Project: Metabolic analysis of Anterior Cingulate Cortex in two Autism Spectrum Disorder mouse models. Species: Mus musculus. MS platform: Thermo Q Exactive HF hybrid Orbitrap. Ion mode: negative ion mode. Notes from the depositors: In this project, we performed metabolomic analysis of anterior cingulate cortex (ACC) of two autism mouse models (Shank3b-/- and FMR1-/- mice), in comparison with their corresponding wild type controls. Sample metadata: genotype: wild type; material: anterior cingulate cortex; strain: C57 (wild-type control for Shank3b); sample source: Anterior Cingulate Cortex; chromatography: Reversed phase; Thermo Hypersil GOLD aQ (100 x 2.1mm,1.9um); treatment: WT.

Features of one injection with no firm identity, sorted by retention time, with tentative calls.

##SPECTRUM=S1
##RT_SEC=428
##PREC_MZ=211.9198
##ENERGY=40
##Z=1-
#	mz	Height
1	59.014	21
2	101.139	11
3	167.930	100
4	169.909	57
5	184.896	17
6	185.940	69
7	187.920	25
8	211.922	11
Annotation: Likely inorganic or metal-containing ion. (p = 0.80)

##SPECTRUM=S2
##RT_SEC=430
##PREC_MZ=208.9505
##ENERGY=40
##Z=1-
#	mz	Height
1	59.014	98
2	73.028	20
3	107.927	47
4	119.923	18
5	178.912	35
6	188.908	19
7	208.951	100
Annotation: Likely inorganic or metal-containing ion. This scan alone may not settle the call. (p = 0.78)

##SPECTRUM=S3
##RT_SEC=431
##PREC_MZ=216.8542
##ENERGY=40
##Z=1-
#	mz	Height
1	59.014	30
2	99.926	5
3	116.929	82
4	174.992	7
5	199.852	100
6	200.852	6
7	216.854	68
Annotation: Likely inorganic or metal-containing ion. (p = 0.80)

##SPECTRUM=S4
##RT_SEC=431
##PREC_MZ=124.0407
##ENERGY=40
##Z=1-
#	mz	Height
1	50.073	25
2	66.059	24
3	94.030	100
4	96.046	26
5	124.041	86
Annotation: Likely formula C6H7NO2 ([M-H]-, ion C6H6NO2-). (p = 0.89).
Structure candidates for C6H7NO2 [M-H]-, most likely first: 6-(hydroxymethyl)pyridin-3-ol, OCc1ccc(O)cn1 (0.37) | O=C1NC2C=CC1C2O (in silico) (0.03) | other (0.60)
Fragment ions: 94.030 C5H4NO- (CH2O lost) | 96.046 C5H6NO- (CO lost) | 124.041 C6H6NO2- (precursor)

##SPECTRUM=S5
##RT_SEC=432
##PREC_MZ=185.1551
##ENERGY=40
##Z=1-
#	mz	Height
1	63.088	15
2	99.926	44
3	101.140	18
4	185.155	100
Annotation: Composition C11H21O2-; not identified further. The spectrum may be mixed.

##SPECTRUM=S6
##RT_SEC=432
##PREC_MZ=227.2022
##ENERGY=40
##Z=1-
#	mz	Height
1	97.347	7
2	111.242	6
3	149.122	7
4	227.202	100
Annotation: Composition C14H27O2-; not identified further. This scan alone may not settle the call.

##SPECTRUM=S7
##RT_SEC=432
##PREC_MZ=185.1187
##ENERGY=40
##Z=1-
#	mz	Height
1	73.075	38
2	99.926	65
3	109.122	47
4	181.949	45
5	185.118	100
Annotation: Composition C10H17O3-; not identified further. The spectrum may be mixed.

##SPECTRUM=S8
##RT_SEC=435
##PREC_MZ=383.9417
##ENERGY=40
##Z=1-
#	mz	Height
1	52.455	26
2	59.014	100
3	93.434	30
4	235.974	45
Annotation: Likely inorganic or metal-containing ion. This scan alone may not settle the call. (p = 0.78)

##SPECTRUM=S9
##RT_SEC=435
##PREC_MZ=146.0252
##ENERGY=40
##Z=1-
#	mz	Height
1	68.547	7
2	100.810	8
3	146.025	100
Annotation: Ion formula probably C8H4NO2-. This scan alone may not settle the call.

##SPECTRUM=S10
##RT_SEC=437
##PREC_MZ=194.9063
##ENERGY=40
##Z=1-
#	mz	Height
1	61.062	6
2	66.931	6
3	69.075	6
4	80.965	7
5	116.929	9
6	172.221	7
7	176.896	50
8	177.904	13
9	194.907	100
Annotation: Likely inorganic or metal-containing ion. (p = 0.80)

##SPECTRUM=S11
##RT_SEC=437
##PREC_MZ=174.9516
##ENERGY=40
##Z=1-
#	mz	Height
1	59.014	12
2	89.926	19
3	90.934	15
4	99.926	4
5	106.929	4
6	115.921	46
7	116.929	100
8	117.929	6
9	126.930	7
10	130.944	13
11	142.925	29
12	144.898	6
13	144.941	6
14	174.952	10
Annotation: Likely inorganic or metal-containing ion. (p = 0.80) The spectrum may be mixed.

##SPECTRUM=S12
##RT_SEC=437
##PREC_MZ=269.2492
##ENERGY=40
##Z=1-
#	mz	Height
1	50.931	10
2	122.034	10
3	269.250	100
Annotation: Ion formula probably C17H33O2-. This scan alone may not settle the call.

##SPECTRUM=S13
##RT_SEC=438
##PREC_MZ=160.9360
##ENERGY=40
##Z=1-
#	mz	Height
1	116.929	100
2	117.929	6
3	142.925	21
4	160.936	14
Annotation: Likely inorganic or metal-containing ion. (p = 0.80)

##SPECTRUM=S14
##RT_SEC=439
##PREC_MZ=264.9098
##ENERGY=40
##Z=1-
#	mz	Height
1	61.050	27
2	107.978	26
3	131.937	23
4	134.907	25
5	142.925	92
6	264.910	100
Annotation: Likely inorganic or metal-containing ion. (p = 0.65)

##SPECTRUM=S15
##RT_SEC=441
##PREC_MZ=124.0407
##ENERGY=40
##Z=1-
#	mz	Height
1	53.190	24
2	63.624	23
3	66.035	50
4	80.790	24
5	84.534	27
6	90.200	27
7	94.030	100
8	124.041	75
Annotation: Likely formula C6H7NO2 ([M-H]-, ion C6H6NO2-). Class: Organooxygen compounds. (p = 0.99).
Structure candidates for C6H7NO2 [M-H]-, most likely first: 5-(hydroxymethyl)-1H-pyrrole-2-carbaldehyde, O=Cc1ccc(CO)[nH]1 (0.33) | 4-(hydroxymethyl)-1H-pyrrole-2-carbaldehyde, O=Cc1cc(CO)c[nH]1 (0.11) | 3-(hydroxymethyl)-1H-pyrrole-2-carbaldehyde, O=Cc1[nH]ccc1CO (0.03) | other (0.53)
Fragment ions: 66.035 C4H4N- (C2H2O2 lost) | 94.030 C5H4NO- (CH2O lost) | 124.041 C6H6NO2- (precursor)
